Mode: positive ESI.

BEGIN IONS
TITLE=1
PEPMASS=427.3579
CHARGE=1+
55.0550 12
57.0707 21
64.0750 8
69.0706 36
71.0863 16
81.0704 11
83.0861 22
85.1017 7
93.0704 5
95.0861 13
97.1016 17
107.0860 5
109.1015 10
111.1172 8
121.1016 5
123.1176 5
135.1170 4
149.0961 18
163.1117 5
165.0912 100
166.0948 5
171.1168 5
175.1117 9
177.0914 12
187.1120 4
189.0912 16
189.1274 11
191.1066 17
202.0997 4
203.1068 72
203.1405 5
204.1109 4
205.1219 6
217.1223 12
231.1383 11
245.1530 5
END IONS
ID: Low-mass fragments fit 149.0961 C10H13O+, 111.1172 C8H15+, 109.1015 C8H13+, 107.0860 C8H11+, 97.1016 C7H13+, 95.0861 C7H11+, 93.0704 C7H9+, 85.1017 C6H13+, 83.0861 C6H11+, 81.0704 C6H9+, 71.0863 C5H11+, 69.0706 C5H9+. tR 9.3 min.

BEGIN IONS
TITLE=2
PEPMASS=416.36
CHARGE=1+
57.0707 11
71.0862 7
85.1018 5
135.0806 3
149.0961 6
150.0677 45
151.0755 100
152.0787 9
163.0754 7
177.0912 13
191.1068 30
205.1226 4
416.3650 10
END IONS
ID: Low-mass fragments fit 149.0961 C10H13O+, 71.0862 C5H11+. tR 9.3 min.

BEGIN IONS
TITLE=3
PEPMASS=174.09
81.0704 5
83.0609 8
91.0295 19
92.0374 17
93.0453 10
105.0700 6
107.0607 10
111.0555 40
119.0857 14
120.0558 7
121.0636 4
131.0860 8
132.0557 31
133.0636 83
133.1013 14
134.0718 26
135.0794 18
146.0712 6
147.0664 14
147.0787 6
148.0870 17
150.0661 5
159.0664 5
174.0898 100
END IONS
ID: Low-mass fragments fit 147.0664 C7H7N4+, 146.0712 C8H8N3+, 134.0718 C7H8N3+, 132.0557 C7H6N3+, 131.0860 C10H11+, 120.0558 C6H6N3+, 119.0857 C9H11+, 107.0607 C6H7N2+, 105.0700 C8H9+, 81.0704 C6H9+. tR 9.2 min.

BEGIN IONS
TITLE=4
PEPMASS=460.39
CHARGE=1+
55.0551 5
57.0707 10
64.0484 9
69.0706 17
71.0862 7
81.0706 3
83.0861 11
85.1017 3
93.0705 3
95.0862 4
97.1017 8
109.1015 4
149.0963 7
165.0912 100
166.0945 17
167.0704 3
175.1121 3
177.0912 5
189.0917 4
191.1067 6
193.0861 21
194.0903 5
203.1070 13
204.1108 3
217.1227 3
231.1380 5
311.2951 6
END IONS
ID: Low-mass fragments fit 149.0963 C10H13O+, 97.1017 C7H13+, 83.0861 C6H11+, 71.0862 C5H11+, 69.0706 C5H9+. tR 9.3 min.

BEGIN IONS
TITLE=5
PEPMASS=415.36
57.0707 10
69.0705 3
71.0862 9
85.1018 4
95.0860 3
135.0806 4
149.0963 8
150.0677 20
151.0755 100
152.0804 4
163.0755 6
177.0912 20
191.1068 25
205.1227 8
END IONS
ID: Low-mass fragments fit 149.0963 C10H13O+, 71.0862 C5H11+. tR 9.3 min.

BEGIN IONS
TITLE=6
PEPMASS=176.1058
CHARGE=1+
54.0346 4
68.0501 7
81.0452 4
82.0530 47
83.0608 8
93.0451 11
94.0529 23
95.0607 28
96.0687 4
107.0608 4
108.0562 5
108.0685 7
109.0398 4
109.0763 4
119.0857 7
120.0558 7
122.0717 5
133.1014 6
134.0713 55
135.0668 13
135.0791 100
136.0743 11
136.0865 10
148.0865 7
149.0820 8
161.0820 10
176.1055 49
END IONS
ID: Low-mass fragments fit 135.0668 C6H7N4+, 134.0713 C7H8N3+, 133.1014 C10H13+, 122.0717 C6H8N3+, 120.0558 C6H6N3+, 119.0857 C9H11+, 68.0501 C4H6N+. tR 9.2 min.

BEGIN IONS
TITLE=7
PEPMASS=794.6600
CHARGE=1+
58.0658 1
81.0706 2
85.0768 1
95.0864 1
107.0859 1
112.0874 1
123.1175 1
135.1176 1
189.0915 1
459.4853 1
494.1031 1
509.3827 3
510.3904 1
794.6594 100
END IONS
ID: Low-mass fragments fit 135.1176 C10H15+, 123.1175 C9H15+, 112.0874 C5H10N3+, 107.0859 C8H11+, 81.0706 C6H9+, 58.0658 C3H8N+. tR 9.1 min.

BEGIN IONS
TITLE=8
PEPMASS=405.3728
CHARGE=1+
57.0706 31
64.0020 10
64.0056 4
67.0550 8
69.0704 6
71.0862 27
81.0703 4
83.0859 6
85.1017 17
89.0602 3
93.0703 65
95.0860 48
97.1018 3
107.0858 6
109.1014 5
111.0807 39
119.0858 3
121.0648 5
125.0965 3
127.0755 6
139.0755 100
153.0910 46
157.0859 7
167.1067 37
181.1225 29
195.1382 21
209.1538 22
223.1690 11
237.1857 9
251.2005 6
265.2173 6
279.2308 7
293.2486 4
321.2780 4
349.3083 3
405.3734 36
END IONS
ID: Low-mass fragments fit 157.0859 C8H13O3+, 127.0755 C7H11O2+, 111.0807 C7H11O+, 107.0858 C8H11+, 95.0860 C7H11+, 93.0703 C7H9+, 85.1017 C6H13+, 83.0859 C6H11+, 71.0862 C5H11+, 69.0704 C5H9+, 67.0550 C5H7+. tR 9.2 min.

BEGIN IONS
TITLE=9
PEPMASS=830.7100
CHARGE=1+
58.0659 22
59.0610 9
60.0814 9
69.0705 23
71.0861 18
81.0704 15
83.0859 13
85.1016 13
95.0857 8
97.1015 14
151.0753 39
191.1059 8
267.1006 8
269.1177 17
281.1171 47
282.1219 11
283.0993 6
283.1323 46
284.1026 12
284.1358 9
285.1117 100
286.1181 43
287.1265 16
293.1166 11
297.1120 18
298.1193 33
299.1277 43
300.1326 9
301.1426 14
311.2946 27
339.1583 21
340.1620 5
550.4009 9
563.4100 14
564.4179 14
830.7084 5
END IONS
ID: Low-mass fragments fit 97.1015 C7H13+, 95.0857 C7H11+, 85.1016 C6H13+, 83.0859 C6H11+, 81.0704 C6H9+, 71.0861 C5H11+, 69.0705 C5H9+, 60.0814 C3H10N+, 59.0610 C2H7N2+. tR 9.2 min.

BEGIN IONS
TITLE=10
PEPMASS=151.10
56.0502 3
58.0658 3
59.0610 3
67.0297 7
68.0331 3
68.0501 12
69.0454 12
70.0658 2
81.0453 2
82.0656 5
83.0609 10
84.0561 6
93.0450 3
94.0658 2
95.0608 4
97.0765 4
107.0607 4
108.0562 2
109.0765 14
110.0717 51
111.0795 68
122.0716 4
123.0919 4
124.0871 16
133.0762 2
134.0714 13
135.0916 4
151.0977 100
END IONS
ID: Low-mass fragments fit 123.0919 C7H11N2+, 122.0716 C6H8N3+, 110.0717 C5H8N3+, 109.0765 C6H9N2+, 107.0607 C6H7N2+, 97.0765 C5H9N2+, 95.0608 C5H7N2+, 84.0561 C3H6N3+, 83.0609 C4H7N2+, 82.0656 C5H8N+, 69.0454 C3H5N2+, 68.0501 C4H6N+, 67.0297 C3H3N2+. Commonly read as 110.0717 (histidine immonium), though other structures fit. tR 9.2 min.

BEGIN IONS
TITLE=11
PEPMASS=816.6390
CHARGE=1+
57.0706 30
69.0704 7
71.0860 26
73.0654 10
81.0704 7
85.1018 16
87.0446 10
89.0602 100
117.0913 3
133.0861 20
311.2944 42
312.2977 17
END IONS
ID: Low-mass fragments fit 133.0861 C6H13O3+, 89.0602 C4H9O2+, 87.0446 C4H7O2+, 85.1018 C6H13+, 81.0704 C6H9+, 73.0654 C4H9O+, 71.0860 C5H11+, 69.0704 C5H9+. Commonly read as 133.0861 (polyethylene glycol unit), 89.0602 (polyethylene glycol unit), though other structures fit. tR 9.2 min.

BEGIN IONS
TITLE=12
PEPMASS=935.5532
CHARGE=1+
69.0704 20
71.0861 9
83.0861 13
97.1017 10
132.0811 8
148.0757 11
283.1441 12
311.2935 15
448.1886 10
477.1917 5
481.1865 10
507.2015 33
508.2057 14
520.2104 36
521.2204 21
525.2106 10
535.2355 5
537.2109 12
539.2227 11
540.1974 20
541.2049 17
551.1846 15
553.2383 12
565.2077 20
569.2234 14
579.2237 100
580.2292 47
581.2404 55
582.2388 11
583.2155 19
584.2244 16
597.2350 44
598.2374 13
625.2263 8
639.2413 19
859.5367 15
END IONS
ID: Low-mass fragments fit 132.0811 C9H10N+, 97.1017 C7H13+, 83.0861 C6H11+, 71.0861 C5H11+, 69.0704 C5H9+. tR 9.2 min.

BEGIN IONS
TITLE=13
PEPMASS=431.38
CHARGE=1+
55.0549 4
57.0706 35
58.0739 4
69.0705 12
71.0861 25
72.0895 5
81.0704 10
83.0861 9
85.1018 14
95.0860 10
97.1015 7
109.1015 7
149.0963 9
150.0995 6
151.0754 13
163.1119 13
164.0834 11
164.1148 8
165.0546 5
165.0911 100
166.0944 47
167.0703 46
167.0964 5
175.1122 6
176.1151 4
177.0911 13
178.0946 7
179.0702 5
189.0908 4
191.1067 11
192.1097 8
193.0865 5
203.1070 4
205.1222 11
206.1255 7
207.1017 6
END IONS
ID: Low-mass fragments fit 163.1119 C11H15O+, 149.0963 C10H13O+, 109.1015 C8H13+, 97.1015 C7H13+, 95.0860 C7H11+, 85.1018 C6H13+, 83.0861 C6H11+, 81.0704 C6H9+, 71.0861 C5H11+, 69.0705 C5H9+. tR 9.1 min.

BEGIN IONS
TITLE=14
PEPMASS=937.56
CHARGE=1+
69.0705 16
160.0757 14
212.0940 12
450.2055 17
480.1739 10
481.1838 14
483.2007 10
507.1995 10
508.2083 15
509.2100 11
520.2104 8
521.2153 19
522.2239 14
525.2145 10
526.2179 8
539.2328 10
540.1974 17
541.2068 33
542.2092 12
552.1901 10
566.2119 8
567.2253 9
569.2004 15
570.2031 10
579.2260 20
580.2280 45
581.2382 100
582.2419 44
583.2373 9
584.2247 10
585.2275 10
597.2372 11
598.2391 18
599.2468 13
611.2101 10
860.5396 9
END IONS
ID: Tentative composition C55H75N4O9+. The selected precursor is its M+2 isotope peak. (p = 0.54). tR 9.2 min.

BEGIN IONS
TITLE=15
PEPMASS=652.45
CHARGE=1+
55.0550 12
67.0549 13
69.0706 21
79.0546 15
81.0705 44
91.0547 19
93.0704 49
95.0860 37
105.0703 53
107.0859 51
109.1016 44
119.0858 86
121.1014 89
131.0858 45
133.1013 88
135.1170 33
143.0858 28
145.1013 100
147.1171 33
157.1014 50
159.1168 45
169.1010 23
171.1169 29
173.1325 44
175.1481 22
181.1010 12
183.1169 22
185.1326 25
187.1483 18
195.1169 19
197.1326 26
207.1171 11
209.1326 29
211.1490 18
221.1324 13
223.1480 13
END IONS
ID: Low-mass fragments fit 173.1325 C13H17+, 171.1169 C13H15+, 169.1010 C13H13+, 159.1168 C12H15+, 157.1014 C12H13+, 147.1171 C11H15+, 145.1013 C11H13+, 143.0858 C11H11+, 135.1170 C10H15+, 133.1013 C10H13+, 131.0858 C10H11+, 121.1014 C9H13+, 119.0858 C9H11+, 109.1016 C8H13+, 107.0859 C8H11+, 105.0703 C8H9+, 95.0860 C7H11+, 93.0704 C7H9+, 91.0547 C7H7+, 81.0705 C6H9+, 79.0546 C6H7+, 69.0706 C5H9+, 67.0549 C5H7+. Commonly read as 91.0547 (benzyl or tropylium), though other structures fit. tR 9.1 min.

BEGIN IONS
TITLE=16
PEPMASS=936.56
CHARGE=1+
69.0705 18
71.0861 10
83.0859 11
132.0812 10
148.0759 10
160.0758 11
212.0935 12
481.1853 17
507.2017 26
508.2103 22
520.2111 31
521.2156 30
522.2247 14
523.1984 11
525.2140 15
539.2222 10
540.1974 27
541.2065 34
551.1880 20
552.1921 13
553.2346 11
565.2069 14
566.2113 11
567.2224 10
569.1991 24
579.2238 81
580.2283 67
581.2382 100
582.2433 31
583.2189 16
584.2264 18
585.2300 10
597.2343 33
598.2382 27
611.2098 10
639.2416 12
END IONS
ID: Low-mass fragments fit 132.0812 C9H10N+, 83.0859 C6H11+, 71.0861 C5H11+, 69.0705 C5H9+. tR 9.2 min.

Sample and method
Species: Euphorbiaceae
Mass spectrometer: Q-Exactive Plus
Preparation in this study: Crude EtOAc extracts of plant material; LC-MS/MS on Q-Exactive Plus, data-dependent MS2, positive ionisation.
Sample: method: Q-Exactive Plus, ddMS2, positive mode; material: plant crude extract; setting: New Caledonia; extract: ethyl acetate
Data set: New Caledonian Euphorbiaceae part2
